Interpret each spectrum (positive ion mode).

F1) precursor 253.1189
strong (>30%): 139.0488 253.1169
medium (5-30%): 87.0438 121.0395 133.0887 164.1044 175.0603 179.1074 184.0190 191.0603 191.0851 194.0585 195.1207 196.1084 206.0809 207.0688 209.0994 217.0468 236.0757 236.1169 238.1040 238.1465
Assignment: Tentative composition C12H17N2O4+. A better scan would help confirm this. Eluted at 33 s.

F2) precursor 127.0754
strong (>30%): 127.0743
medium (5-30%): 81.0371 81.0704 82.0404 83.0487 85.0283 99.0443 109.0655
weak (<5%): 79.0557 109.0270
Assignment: C7H11O2+; most likely C7H10O2 as [M+H]+. No structure assigned. Eluted at 35 s.
Chance of each structure for C7H10O2 [M+H]+: 2-oxohept-3-enal, CCCC=CC(=O)C=O, p=0.09; 5-propylfuran-3-one, CCCC1=CC(=O)CO1, p=0.06; 2-propylbut-2-enedial, CCCC(C=O)=CC=O, p=0.04; 4-oxohept-2-enal, CCCC(=O)C=CC=O, p=0.04; something else, p=0.77
Peak formulas, by exact mass: 127.0743: C7H11O2+ precursor; 109.0655: C7H9O+ (H2O lost); 99.0443: C5H7O2+ (C2H4 lost); 85.0283: C4H5O2+ (C3H6 lost); 83.0487: C5H7O+ (C2H4O lost); 81.0704: C6H9+ (CH2O2 lost)

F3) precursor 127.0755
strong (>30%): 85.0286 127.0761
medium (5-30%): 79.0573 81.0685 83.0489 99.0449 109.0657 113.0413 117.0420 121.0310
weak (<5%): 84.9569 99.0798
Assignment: The ion is C7H11O2+. A better scan would help confirm this. Eluted at 37 s.
Peak formulas, by exact mass: 127.0761: C7H11O2+ precursor; 109.0657: C7H9O+ (H2O lost); 99.0798: C6H11O+ (CO lost); 99.0449: C5H7O2+ (C2H4 lost); 85.0286: C4H5O2+ (C3H6 lost); 83.0489: C5H7O+ (C2H4O lost)

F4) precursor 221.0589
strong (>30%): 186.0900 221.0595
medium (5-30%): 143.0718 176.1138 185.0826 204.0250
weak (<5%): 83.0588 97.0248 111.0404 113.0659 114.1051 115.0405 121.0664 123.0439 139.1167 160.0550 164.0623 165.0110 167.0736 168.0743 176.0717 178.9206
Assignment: C10H10ClN4+; most likely C10H9ClN4 as [M+H]+. No structure assigned. Eluted at 39 s.
Peak formulas, by exact mass: 221.0595: C10H10ClN4+ precursor; 186.0900: C10H10N4+•; 185.0826: C10H9N4+ (HCl lost)

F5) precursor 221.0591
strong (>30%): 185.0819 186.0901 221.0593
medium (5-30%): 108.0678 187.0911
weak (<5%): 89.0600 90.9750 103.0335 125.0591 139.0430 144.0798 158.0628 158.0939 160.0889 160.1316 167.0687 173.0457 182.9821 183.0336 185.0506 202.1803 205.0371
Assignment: C10H10ClN4+; most likely C10H9ClN4 as [M+H]+. No structure assigned. A better scan would help confirm this. Eluted at 39 s.
Chance of each structure for C10H9ClN4 [M+H]+: 4-N-(6-chloropyridazin-3-yl)benzene-1,4-diamine, Nc1ccc(Nc2ccc(Cl)nn2)cc1, p=0.26; 4-N-(5-chloropyrimidin-2-yl)benzene-1,4-diamine, Nc1ccc(Nc2ncc(Cl)cn2)cc1, p=0.04; Nc1ccc(Nc2nccc(Cl)n2)cc1 (in silico), p=0.03; something else, p=0.67
Peak formulas, by exact mass: 221.0593: C10H10ClN4+ precursor; 186.0901: C10H10N4+•; 185.0819: C10H9N4+ (HCl lost); 108.0678: C6H8N2+•

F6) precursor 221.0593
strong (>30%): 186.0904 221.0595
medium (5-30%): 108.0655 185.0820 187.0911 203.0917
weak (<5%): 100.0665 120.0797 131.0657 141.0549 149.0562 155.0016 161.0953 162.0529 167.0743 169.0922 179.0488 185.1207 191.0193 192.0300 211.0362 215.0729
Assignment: C10H10ClN4+; most likely C10H9ClN4 as [M+H]+. No structure assigned. A better scan would help confirm this. Eluted at 40 s.
Peak formulas, by exact mass: 221.0595: C10H10ClN4+ precursor; 186.0904: C10H10N4+•; 185.0820: C10H9N4+ (HCl lost)

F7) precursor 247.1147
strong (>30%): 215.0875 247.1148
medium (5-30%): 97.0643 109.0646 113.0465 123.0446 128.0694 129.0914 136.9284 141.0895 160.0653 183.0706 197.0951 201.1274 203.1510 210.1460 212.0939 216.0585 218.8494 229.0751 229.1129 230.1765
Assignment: Precursor loses CH4O to 215.0875. By mass alone: 109.0646 C7H9O+, 97.0643 C6H9O+. Eluted at 41 s.

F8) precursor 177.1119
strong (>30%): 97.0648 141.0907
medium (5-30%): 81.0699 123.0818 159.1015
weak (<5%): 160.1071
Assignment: C8H17O4+; most likely C8H16O4 as [M+H]+. No structure assigned. A better scan would help confirm this. Eluted at 41 s.
Chance of each structure for C8H16O4 [M+H]+: CC(O)C1(O)CCC(O)OC1C (in silico), p=0.07; 2,3-Dihydropyrenophorolic acid, CC(O)CCC(O)CCC(=O)O, p=0.04; something else, p=0.89
Peak formulas, by exact mass: 159.1015: C8H15O3+ (H2O lost); 141.0907: C8H13O2+ (2 H2O lost); 97.0648: C6H9O+ (C2H8O3 lost); 81.0699: C6H9+ (C2H8O4 lost)

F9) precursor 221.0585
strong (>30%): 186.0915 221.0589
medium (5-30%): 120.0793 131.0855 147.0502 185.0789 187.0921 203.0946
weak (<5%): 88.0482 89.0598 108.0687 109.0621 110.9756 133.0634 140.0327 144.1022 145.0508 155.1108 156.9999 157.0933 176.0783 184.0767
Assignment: The ion is C10H10ClN4+. A better scan would help confirm this. Eluted at 42 s.

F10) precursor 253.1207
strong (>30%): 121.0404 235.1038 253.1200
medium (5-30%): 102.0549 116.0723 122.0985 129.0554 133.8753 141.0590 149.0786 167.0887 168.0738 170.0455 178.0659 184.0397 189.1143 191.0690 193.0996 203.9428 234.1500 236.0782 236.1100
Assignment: Precursor loses C2H4O2 to 193.0996. By mass alone: 102.0549 C4H8NO2+. Eluted at 42 s.

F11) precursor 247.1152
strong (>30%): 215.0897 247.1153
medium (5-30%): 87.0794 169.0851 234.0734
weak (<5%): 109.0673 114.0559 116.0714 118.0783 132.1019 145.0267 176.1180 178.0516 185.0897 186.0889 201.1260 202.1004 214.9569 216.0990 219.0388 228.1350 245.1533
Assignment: Precursor loses CH4O to 215.0897. Eluted at 43 s.

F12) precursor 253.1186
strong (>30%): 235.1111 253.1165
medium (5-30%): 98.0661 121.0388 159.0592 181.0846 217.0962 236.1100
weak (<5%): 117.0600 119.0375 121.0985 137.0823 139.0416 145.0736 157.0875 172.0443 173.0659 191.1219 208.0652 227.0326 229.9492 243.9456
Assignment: Precursor loses 2 H2O to 217.0962. By mass alone: 137.0823 C6H9N4+. Eluted at 44 s.

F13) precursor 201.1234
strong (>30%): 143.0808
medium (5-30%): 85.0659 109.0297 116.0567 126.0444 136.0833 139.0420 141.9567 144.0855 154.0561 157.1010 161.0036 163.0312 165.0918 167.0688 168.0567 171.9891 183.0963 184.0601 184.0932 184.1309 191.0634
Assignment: Tentative composition C9H17N2O3+. Eluted at 45 s.
Peak formulas, by exact mass: 143.0808: C6H11N2O2+ (C3H6O lost)

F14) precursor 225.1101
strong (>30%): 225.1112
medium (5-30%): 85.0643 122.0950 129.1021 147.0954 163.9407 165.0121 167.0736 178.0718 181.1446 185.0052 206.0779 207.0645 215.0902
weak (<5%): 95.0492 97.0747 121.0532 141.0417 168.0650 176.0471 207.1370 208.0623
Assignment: By mass alone: 129.1021 C6H13N2O+. Eluted at 45 s.

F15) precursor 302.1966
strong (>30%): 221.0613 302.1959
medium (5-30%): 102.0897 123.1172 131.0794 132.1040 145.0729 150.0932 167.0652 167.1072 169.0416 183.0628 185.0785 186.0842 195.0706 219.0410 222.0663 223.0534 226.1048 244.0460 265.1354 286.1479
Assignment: The ion is C15H28NO5+. A better scan would help confirm this. Eluted at 45 s.

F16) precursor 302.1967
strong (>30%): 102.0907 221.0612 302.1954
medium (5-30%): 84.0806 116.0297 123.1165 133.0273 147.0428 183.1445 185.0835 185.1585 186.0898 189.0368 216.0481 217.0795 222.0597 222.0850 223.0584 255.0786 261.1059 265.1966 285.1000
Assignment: The ion is C15H28NO5+. A better scan would help confirm this. Eluted at 46 s.

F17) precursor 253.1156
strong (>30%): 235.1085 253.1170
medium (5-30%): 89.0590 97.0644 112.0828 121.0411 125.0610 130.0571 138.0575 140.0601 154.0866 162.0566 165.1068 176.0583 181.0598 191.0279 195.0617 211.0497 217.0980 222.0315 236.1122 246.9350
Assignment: By mass alone: 154.0866 C8H12NO2+, 97.0644 C6H9O+. Eluted at 46 s.

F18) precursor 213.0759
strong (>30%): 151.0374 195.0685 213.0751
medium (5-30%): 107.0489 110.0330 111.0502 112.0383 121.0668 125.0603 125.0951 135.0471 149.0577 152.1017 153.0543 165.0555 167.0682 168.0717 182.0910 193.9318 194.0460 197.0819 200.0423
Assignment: The ion is C10H13O5+. Eluted at 48 s.

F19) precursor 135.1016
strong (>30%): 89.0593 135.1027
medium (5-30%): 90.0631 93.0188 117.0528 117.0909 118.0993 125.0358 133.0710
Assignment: [M+H]+ of C6H14O3; best candidate, uncertain: 2-(2-Ethoxyethoxy)ethanol, CCOCCOCCO. Eluted at 49 s.
Chance of each structure for C6H14O3 [M+H]+: 2-(2-Ethoxyethoxy)ethanol, CCOCCOCCO, p=0.60; something else, p=0.40
Peak formulas, by exact mass: 135.1027: C6H15O3+ precursor; 117.0909: C6H13O2+ (H2O lost); 89.0593: C4H9O2+ (C2H6O lost)

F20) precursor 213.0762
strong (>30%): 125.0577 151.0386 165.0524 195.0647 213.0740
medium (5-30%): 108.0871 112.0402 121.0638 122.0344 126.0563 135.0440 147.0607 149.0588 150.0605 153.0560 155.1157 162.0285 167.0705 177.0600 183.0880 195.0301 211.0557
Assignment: Precursor loses H2O to 195.0647, CH2O2 to 167.0705, C2H4O2 to 153.0560. By mass alone: 167.0705 C9H11O3+, 151.0386 C8H7O3+. Eluted at 49 s.

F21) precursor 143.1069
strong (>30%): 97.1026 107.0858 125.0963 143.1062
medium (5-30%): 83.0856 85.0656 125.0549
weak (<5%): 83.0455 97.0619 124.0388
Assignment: C8H15O2+; most likely C8H14O2 as [M+H]+. No structure assigned. A better scan would help confirm this. Eluted at 50 s.
Peak formulas, by exact mass: 143.1062: C8H15O2+ precursor; 125.0963: C8H13O+ (H2O lost); 107.0858: C8H11+ (2 H2O lost); 85.0656: C5H9O+ (C3H6O lost); 83.0856: C6H11+ (C2H4O2 lost)

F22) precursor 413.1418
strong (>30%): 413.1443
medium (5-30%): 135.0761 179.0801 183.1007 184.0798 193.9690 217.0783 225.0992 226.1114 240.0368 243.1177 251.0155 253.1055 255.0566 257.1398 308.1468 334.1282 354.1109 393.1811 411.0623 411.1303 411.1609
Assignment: Unassigned. Eluted at 50 s.
